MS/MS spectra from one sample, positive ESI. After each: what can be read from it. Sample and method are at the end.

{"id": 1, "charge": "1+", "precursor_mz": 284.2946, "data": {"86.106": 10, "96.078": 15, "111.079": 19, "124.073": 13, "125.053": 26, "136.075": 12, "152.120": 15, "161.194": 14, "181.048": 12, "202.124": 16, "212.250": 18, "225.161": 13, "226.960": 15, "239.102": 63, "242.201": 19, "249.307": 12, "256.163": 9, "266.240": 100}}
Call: Best ion formula, uncertain: C18H38NO+. Some main peaks are unassigned, so the spectrum may be mixed. Observed at 31.1 min.

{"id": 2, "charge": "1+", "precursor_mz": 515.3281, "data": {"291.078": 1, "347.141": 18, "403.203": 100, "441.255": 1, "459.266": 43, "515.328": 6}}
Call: Assigned ions: 459.266 C27H40O4P+, 403.203 C23H32O4P+. Likely formula C31H47O4P ([M+H]+, ion C31H48O4P+). Observed at 31.1 min.

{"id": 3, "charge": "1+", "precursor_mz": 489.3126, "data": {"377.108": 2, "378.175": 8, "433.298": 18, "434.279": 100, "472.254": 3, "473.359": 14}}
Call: Ion formula C29H46O4P+; adduct and structure open. A better scan would help confirm this. Observed at 31.1 min.

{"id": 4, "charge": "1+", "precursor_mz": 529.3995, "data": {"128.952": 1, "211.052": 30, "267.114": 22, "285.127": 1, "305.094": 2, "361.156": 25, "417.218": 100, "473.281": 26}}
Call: Ion formula C32H53N2O4+; adduct and structure open. Another ion of the same compound would help confirm this. Some main peaks are unassigned, so the spectrum may be mixed. Observed at 31.3 min.

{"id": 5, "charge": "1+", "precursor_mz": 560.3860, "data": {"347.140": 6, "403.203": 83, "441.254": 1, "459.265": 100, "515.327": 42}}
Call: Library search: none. Tentative formulas, best first: C33H55NO4P+ (96% of fragment height). Mass differences fit C2H7N to 515.327. Observed at 31.3 min.

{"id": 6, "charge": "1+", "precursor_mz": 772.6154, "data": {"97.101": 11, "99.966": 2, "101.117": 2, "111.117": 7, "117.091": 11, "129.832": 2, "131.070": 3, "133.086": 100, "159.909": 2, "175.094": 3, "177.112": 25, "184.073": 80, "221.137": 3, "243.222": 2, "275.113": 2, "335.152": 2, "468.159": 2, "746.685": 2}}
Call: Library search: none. No confident formula. Low-mass fragments fit 133.086 C6H13O3+, 117.091 C6H13O2+, 111.117 C8H15+, 97.101 C7H13+. Commonly read as 133.086 (polyethylene glycol unit), though other structures fit. Observed at 31.5 min.

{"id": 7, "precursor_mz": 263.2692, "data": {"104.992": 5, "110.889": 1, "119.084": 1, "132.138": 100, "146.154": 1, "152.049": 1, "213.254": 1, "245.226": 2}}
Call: Best ion formula, uncertain: C14H35N2O2+. Observed at 31.6 min.

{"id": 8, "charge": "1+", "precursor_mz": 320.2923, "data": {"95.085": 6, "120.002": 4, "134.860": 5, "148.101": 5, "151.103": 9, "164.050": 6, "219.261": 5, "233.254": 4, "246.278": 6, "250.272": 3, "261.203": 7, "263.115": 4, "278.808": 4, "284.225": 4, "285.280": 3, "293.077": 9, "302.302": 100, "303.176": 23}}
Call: Best ion formula, uncertain: C19H39NNaO+. Another ion of the same compound would help confirm this. Some main peaks are unassigned, so the spectrum may be mixed. Observed at 31.7 min.

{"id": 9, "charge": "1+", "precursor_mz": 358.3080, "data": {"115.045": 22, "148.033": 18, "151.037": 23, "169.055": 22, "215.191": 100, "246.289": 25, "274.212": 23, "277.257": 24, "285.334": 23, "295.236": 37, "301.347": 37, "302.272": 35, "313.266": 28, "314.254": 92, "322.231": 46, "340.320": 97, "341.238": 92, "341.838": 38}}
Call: Best ion formula, uncertain: C22H41NNaO+. Another ion of the same compound would help confirm this. Observed at 31.7 min.

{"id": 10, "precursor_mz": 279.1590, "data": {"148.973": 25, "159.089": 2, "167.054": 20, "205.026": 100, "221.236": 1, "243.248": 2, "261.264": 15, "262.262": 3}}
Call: Ion formula C16H23O4+; adduct and structure open. A better scan would help confirm this. Some main peaks are unassigned, so the spectrum may be mixed. Observed at 31.8 min.

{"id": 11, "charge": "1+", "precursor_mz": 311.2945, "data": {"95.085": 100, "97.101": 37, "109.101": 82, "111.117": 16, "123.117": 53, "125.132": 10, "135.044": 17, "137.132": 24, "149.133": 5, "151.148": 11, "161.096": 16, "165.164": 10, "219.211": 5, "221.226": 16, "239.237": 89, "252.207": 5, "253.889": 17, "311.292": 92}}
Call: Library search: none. Tentative formulas, best first: C20H39O2+ (84% of fragment height). Top candidate: [M+H]+ of C20H38O2. Low-mass fragments fit 137.132 C10H17+, 123.117 C9H15+, 109.101 C8H13+, 97.101 C7H13+, 95.085 C7H11+. Observed at 31.8 min.

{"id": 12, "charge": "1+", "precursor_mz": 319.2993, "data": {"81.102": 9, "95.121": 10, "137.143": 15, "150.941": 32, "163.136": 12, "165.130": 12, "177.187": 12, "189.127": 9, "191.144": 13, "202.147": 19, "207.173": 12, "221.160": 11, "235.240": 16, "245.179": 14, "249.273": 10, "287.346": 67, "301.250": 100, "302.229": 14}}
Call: Ion formula C22H39O+; adduct and structure open. A better scan would help confirm this. Some main peaks are unassigned, so the spectrum may be mixed. Observed at 31.9 min.

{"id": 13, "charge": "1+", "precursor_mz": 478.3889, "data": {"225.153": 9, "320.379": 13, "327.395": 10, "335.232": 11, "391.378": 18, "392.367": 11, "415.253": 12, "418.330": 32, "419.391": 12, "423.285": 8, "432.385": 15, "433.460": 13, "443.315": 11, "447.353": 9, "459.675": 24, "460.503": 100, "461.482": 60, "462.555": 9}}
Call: Fragment formulas: 432.385 C28H50NO2+, 418.330 C26H44NO3+. Best ion formula, uncertain: C29H52NO4+. Some main peaks are unassigned, so the spectrum may be mixed. Observed at 31.9 min.

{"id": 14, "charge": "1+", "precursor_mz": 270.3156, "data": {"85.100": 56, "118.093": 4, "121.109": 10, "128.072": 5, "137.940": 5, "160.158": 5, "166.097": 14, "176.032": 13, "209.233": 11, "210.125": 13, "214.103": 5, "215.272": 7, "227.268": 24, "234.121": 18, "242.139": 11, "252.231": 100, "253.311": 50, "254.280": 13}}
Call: Ion formula C18H40N+; adduct and structure open. Some main peaks are unassigned, so the spectrum may be mixed. Observed at 32.0 min.

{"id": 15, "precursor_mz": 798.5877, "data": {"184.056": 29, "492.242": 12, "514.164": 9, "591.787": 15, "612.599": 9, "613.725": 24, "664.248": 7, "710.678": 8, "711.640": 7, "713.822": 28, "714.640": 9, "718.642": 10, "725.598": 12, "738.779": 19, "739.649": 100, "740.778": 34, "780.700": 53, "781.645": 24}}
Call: Best ion formula, uncertain: C48H80NO8+. Another ion of the same compound would help confirm this. Some main peaks are unassigned, so the spectrum may be mixed. Observed at 32.1 min.

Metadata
Organism or sample type: Homo sapiens
Mass spectrometer: LTQ Orbitrap Velos
Material: primary lung fibroblasts
Method: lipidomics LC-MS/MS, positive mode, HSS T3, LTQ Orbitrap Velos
Treatment: icMERS-CoV infection
Time: 24 h
Study: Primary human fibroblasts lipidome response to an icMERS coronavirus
